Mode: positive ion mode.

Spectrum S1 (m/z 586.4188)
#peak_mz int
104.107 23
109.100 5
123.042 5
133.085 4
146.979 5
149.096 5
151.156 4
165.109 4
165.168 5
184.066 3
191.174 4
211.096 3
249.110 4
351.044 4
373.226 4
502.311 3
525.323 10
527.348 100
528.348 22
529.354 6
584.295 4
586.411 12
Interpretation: Composition C30H62NNaO6P+; not identified further. It comes off at 511 s.

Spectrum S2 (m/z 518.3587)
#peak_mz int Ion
98.984 9 H4O4P+
109.073 5
119.083 9
140.144 5
142.030 8
171.103 5
184.069 9
234.190 4
262.250 6
264.269 6
329.318 4
346.346 100 C24H44N+ (loss of C3H9O6P)
347.352 26
364.355 47 C24H46NO+ (loss of C3H7O5P)
365.359 18
391.215 5
391.292 5
444.326 13
468.762 5
500.363 6
501.357 6
518.360 29 C27H53NO6P+ (precursor)
Interpretation: C27H53NO6P+; most likely C27H52NO6P as [M+H]+. No structure assigned. Class: Glycerophospholipids. (p = 0.87). It comes off at 474 s.

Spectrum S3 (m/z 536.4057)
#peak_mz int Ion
86.097 11 C5H12N+
104.108 100
105.110 6
111.117 5 C8H15+
116.994 3
119.087 3
124.999 19 C2H6O4P+
137.055 4
138.057 4
143.015 5
165.098 3
181.027 8
184.073 97 C5H15NO4P+
184.127 3
185.076 9
240.100 11
264.263 4
265.271 3
289.094 2
476.263 3
534.391 16
536.402 49 C28H59NO6P+ (precursor)
Interpretation: Composition C28H59NO6P+; not identified further. Class: Glycerophospholipids. A better scan would help confirm this. (p = 0.98). It comes off at 468 s.

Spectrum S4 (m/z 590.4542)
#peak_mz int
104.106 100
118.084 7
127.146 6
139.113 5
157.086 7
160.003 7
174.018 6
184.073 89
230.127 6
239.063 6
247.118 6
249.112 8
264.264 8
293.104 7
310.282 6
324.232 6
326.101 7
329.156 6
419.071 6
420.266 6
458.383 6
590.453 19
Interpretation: Composition C32H65NO6P+; not identified further. A better scan would help confirm this. It comes off at 536 s.

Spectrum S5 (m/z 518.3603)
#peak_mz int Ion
84.081 5 C5H10N+
97.064 2
107.086 4
119.090 2
121.102 3
135.116 3
142.024 5
155.010 4
163.149 3
184.075 3
198.052 3
290.281 2
329.325 2
346.345 100 C24H44N+ (loss of C3H9O6P)
347.345 23
348.354 4
349.374 3
364.357 40 C24H46NO+ (loss of C3H7O5P)
365.358 10
444.327 11
500.355 4
518.358 13 C27H53NO6P+ (precursor)
Interpretation: C27H53NO6P+; most likely C27H52NO6P as [M+H]+. No structure assigned. Class: Glycerophospholipids. (p = 0.89). It comes off at 475 s.

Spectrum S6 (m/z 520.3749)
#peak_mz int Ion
98.095 5 C6H12N+
124.018 3
163.152 2
173.021 4
184.074 3
195.200 3
236.234 2
348.361 100 C24H46N+ (loss of C3H9O6P)
349.364 30
350.374 6
366.373 33 C24H48NO+ (loss of C3H7O5P)
367.378 7
446.342 9
447.353 2
502.361 8
503.369 3
520.380 12 C27H55NO6P+ (precursor)
Interpretation: Likely the lipid LPE O-22:2 (C27H54NO6P, [M+H]+). (p = 0.86). It comes off at 507 s.

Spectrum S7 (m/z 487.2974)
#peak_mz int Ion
115.074 7
123.119 5
132.060 6
209.119 8
229.058 6
233.127 9
235.128 6
263.046 51 C13H12O4P+
264.052 5
281.062 5
319.106 100
320.111 11
337.055 7
337.110 7
346.211 6
375.170 74 C21H28O4P+ (loss of C8H16)
381.738 7
392.387 6
423.098 6
431.225 6
431.352 6
474.184 7
Interpretation: Best ion formula, uncertain: C29H44O4P+. A better scan would help confirm this. (p = 0.74). It comes off at 500 s.

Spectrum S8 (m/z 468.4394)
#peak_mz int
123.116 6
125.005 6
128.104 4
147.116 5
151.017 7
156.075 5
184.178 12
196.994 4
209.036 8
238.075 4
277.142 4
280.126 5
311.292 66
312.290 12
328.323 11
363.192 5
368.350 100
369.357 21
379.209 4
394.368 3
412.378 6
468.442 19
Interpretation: Composition C29H58NO3+; not identified further. It comes off at 529 s.

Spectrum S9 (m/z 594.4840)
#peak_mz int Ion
83.083 3
86.096 7 C5H12N+
97.084 2
104.107 100 C5H14NO+
105.105 3
125.001 13
135.005 3
175.013 2
184.073 67 C5H15NO4P+
185.077 6
197.064 2
216.057 3
225.036 3
263.092 2
277.017 3
315.156 2
339.236 2
395.262 2
415.248 3
437.242 3
577.390 3
594.484 53 C32H69NO6P+ (precursor)
Interpretation: C32H69NO6P+; most likely C32H68NO6P as [M+H]+. No structure assigned. Class: Glycerophospholipids. A better scan would help confirm this. (p = 0.86). It comes off at 530 s.

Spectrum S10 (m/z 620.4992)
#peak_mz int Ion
86.111 10
93.069 5 C7H9+
95.091 7
104.107 100 C5H14NO+
105.111 7
121.102 8 C9H13+
125.000 20 C2H6O4P+
163.137 6
184.073 59 C5H15NO4P+
195.976 5
217.099 7 C10H18O3P+
223.075 5
264.262 6
279.236 6
292.109 7
306.122 7
453.220 7
558.398 6
603.399 6
617.450 5
617.584 13
620.501 51 C34H71NO6P+ (precursor)
Interpretation: Likely the lipid LPC O-26:1 (C34H70NO6P, [M+H]+). (p = 0.74). It comes off at 532 s.

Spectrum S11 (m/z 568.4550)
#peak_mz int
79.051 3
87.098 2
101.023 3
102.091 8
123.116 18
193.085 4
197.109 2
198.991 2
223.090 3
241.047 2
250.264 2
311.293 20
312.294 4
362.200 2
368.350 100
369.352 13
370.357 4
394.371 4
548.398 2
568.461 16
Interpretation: Best ion formula, uncertain: C33H62NO6+. It comes off at 536 s.

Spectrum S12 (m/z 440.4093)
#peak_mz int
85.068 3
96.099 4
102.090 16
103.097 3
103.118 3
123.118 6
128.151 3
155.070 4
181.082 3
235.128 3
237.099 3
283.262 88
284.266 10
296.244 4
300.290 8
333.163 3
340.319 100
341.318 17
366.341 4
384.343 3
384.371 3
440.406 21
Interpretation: Best ion formula, uncertain: C27H54NO3+. A better scan would help confirm this. It comes off at 476 s.

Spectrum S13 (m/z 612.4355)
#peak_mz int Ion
104.108 9
109.046 4
126.057 7
138.054 51 C7H8NO2+
168.065 12 C8H10NO3+
186.080 7
204.086 8
252.267 14 C17H34N+
264.268 100 C18H34N+
265.269 10
266.270 5
282.279 7 C18H36NO+
296.202 4
366.138 6
394.211 4
502.502 5
520.504 16
551.360 5
553.362 56 C29H55NaO6P+ (loss of C3H9N)
554.367 19
555.375 5 C29H57NaO6P+ (loss of C3H7N)
612.438 8 C32H64NNaO6P+ (precursor)
Interpretation: Tentatively the lipid LPC O-24:2 (C32H64NO6P, [M+Na]+). This ion alone may not settle the call. (p = 0.80). It comes off at 525 s.

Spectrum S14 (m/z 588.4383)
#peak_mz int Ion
86.097 18 C5H12N+
98.982 9
104.107 87 C5H14NO+
104.135 9
123.117 6 C9H15+
125.002 35
144.063 8
184.074 87
184.102 7
185.076 16
191.087 5
193.089 7
213.057 7
244.125 6
246.157 6
249.070 6
261.215 6
279.125 8
295.152 5
483.126 6
575.120 6
588.436 100 C32H63NO6P+ (precursor)
Interpretation: Composition C32H63NO6P+; not identified further. Class: Glycerophospholipids. A better scan would help confirm this. (p = 0.96). It comes off at 487 s.

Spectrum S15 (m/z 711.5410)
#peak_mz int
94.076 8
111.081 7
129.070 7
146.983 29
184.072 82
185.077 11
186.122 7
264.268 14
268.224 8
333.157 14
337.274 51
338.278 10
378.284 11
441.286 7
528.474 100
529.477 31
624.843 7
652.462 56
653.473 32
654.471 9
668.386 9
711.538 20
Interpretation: Best ion formula, uncertain: C40H76N2O6P+. A better scan would help confirm this. It comes off at 500 s.

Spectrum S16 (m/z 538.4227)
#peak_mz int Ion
86.096 14 C5H12N+
104.106 100 C5H14NO+
104.137 3
105.109 6
124.999 45 C2H6O4P+
141.159 2
151.079 2
155.009 3
184.073 95 C5H15NO4P+
185.074 5
240.098 8 C8H19NO5P+
264.266 3
282.271 2
467.170 2
538.428 25 C28H61NO6P+ (precursor)
Interpretation: Tentatively the lipid LPC O-20:0 (C28H60NO6P, [M+H]+). (p = 0.67). It comes off at 507 s.

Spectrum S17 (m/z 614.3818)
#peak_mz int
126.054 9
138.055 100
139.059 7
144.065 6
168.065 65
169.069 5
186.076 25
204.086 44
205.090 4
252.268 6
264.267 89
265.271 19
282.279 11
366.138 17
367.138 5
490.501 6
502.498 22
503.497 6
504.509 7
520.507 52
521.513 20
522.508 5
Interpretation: Formula candidates: C39H52NO5+ (score 0.37, explains 52%). Low-mass fragments fit 168.065 C8H10NO3+, 144.065 C6H10NO3+, 138.055 C7H8NO2+. It comes off at 466 s.

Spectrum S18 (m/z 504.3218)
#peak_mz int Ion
121.100 2
135.117 2
136.050 4
142.126 2
263.047 16
319.109 49 C17H20O4P+ (loss of C12H27N)
320.113 7
337.125 3
375.171 100 C21H28O4P+ (loss of C8H19N)
376.177 17
377.180 4
393.181 3
431.230 29
432.233 5
487.295 10 C29H44O4P+ (loss of NH3)
501.373 7
502.389 4
Interpretation: Tentatively CC(C)(C)c1cc2c(c(C(C)(C)C)c1)OP(=O)(O)Oc1c(cc(C(C)(C)C)cc1C(C)(C)C)C2 (C29H43O4P, [M+NH4]+). (p = 0.60). It comes off at 503 s.
Possible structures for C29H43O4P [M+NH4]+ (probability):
- CC(C)(C)c1cc2c(c(C(C)(C)C)c1)OP(=O)(O)Oc1c(cc(C(C)(C)C)cc1C(C)(C)C)C2 0.60
- not listed 0.40

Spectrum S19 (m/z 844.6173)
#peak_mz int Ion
97.101 2
146.981 4
184.073 100
185.076 3
661.551 5
783.524 9
784.528 4
785.543 24 C45H79NaO7P+ (loss of C3H9N)
786.547 10
787.559 7 C45H81NaO7P+ (loss of C3H7N)
788.550 2
842.601 10
844.617 27 C48H88NNaO7P+ (precursor)
Interpretation: Best ion formula, uncertain: C48H88NNaO7P+. (p = 0.52). It comes off at 514 s.

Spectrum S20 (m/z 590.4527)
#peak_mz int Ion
83.086 5 C6H11+
86.097 7
95.085 3
97.063 4
104.108 100 C5H14NO+
105.068 3
111.116 4 C8H15+
125.000 20 C2H6O4P+
130.044 4
153.085 3
166.062 3
181.025 9 C5H10O5P+
183.063 3
184.073 93 C5H15NO4P+
185.072 3
228.994 3
240.101 15
344.222 3
446.329 3
525.777 3
588.439 35
590.452 76 C32H65NO6P+ (precursor)
Interpretation: Tentatively the lipid LPC O-24:2 (C32H64NO6P, [M+H]+). (p = 0.52). It comes off at 522 s.

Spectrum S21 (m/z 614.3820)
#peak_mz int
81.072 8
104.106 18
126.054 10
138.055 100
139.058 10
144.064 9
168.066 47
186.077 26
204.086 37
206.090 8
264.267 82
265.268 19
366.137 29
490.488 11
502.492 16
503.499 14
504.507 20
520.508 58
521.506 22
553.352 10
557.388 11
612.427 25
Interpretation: Low-mass fragments fit 138.055 C7H8NO2+, 126.054 C6H8NO2+, 104.106 C5H14NO+. Possible markers: 104.106 (choline). It comes off at 530 s.

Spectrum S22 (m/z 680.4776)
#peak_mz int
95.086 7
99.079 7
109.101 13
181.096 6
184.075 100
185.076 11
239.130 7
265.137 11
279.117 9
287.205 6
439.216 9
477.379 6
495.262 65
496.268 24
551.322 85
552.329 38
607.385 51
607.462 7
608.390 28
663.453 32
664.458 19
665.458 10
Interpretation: Composition C42H67NO4P+; not identified further. It comes off at 528 s.

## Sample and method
Organism: Homo sapiens
Acquired on: maXis
Method: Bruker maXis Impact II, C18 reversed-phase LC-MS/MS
Material: sputum
Extract: ethyl acetate and methanol
Clinical group: cystic fibrosis
Project: Longitudinal CF Sputum Samples
